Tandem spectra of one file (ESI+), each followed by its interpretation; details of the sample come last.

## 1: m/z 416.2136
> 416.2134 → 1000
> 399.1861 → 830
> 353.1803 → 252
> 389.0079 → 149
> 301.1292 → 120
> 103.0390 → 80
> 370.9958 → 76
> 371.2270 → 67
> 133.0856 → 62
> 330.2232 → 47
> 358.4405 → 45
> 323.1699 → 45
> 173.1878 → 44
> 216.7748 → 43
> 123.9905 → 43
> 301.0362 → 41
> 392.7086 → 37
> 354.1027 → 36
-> Losses from the precursor: NH3 to 399.1861. Formula candidates: C16H34NO11+ (40% of fragment height). Top candidate: [M+NH4]+ of C16H30O11. Under C16H34NO11+: peaks explained: 399.1861 C16H31O11+, 353.1803 C15H29O9+, 323.1699 C14H27O8+, 301.1292 C14H21O7+, 133.0856 C6H13O3+, 103.0390 C4H7O3+. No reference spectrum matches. Collision energy 10.

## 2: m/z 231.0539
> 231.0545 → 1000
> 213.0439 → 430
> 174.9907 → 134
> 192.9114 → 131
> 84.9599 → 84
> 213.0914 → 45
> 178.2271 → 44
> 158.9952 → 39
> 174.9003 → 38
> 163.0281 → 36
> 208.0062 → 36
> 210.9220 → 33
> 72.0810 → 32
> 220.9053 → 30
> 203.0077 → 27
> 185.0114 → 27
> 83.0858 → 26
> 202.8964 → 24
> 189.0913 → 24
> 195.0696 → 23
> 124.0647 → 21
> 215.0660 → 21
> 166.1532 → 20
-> Losses from the precursor: H2O to 213.0439, C4H8 to 174.9907. Low-mass fragments fit 83.0858 C6H11+, 72.0810 C4H10N+. Formula: undetermined. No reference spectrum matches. Collision energy 20.

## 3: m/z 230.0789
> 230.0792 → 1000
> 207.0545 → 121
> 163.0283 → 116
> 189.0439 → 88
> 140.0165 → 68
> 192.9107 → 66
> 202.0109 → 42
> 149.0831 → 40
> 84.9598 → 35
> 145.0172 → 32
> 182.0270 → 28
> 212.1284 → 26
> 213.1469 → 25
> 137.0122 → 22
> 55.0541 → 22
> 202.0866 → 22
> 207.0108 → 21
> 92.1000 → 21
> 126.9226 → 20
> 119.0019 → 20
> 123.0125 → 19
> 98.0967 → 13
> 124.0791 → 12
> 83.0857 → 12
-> The ion is C11H13NNaO3+. This ion alone may not settle the call. Collision energy 20.

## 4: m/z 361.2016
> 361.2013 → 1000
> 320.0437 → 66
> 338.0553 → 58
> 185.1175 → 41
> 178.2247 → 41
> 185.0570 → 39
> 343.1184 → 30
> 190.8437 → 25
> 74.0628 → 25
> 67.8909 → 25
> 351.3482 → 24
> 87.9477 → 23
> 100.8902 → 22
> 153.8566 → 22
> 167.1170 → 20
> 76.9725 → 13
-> The ion is C21H29O5+. A better scan would help confirm this. Collision energy 10.

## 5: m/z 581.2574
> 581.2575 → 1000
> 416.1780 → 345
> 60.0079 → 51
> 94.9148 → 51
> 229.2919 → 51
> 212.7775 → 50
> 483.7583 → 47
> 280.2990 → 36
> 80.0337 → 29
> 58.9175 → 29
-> Ion C25H37N6O10+, likely [M+H]+ of C25H36N6O10; structure open. Likely class: Carboxylic acids and derivatives. A better scan would help confirm this. Collision energy 10.
Peak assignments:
60.0079 CH2NO2+
80.0337 CH6NO3+
416.1780 C16H26N5O8+ (C9H11NO2 lost)
581.2575 C25H37N6O10+ (precursor)

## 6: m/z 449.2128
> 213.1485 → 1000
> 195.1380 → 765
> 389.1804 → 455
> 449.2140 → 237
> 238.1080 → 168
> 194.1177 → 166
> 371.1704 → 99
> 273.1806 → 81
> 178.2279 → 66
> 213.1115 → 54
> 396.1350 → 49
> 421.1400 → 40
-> Best ion formula, uncertain: C19H33N2O10+. This ion alone may not settle the call. Collision energy 10.
Peak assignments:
194.1177 C11H16NO2+
195.1380 C12H19O2+
213.1115 C11H17O4+
213.1485 C12H21O3+
238.1080 C12H16NO4+
273.1806 C13H25N2O4+ (C6H8O6 lost)
371.1704 C18H27O8+ (CH6N2O2 lost)
389.1804 C18H29O9+ (CH4N2O lost)
449.2140 C19H33N2O10+ (precursor)

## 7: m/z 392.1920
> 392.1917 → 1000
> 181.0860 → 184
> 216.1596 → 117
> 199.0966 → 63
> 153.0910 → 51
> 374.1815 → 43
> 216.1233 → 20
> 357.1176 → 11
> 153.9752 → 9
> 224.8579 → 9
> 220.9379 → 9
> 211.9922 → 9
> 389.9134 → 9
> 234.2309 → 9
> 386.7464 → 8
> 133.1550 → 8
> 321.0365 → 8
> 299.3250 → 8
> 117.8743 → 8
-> Losses from the precursor: H2O to 374.1815, C6H8O6 to 216.1596. Formula candidates: C17H30NO9+ (56% of fragment height). Under C17H30NO9+: fragments: 374.1815 C17H28NO8+, 216.1596 C11H22NO3+, 216.1233 C10H18NO4+, 199.0966 C10H15O4+, 181.0860 C10H13O3+, 153.0910 C9H13O2+. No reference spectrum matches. Collision energy 10.

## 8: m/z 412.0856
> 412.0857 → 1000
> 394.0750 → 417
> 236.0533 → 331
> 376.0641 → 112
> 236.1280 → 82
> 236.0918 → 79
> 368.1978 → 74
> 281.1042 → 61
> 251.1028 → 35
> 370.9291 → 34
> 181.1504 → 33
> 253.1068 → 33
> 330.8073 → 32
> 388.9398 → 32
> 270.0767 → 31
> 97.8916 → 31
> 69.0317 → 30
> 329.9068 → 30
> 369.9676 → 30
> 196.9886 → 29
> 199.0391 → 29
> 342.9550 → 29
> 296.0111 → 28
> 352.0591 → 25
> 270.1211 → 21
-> Best ion formula, uncertain: C15H19NNaO11+. Collision energy 15.
Peak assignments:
69.0317 C2H6NaO+
199.0391 C12H7O3+
236.0533 C9H11NNaO5+ (C6H8O6 lost)
236.0918 C12H14NO4+ (C3H5NaO7 lost)
253.1068 C13H17O5+ (C2H2NNaO6 lost)
394.0750 C15H17NNaO10+ (H2O lost)
412.0857 C15H19NNaO11+ (precursor)

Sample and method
Study organism: Homo sapiens
Data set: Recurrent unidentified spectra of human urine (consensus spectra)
